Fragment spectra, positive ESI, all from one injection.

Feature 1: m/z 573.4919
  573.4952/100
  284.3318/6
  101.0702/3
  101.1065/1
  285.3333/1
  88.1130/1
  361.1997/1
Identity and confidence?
By mass alone: 101.1065 C5H13N2+, 101.0702 C4H9N2O+, 88.1130 C5H14N+. It comes off at 4.6 min.

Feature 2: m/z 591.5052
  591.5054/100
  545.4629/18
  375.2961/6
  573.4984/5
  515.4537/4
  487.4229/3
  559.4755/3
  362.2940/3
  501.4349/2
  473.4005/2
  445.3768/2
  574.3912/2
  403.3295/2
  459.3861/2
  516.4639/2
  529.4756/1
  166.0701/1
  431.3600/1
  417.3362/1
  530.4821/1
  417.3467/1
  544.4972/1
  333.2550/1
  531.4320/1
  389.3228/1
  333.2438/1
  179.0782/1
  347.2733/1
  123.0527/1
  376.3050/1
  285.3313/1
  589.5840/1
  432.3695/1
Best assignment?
Losses from the precursor: CH4O to 559.4755, C2H6O to 545.4629. It comes off at 4.8 min.

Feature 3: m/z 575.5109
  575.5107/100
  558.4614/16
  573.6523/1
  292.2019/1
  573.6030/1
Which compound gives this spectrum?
Tentative composition C34H68N2NaO3+. This ion alone may not settle the call. It comes off at 4.9 min.

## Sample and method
Organism or sample type: Homo sapiens
Sample metadata: treatment: oleic acid; method: QTOF positive mode; medium: delipidated serum DMEM; time: 24 h; genotype: GCKR knockdown; strain: Huh7 Lok cell line; dose: 200 uM; material: cells
Data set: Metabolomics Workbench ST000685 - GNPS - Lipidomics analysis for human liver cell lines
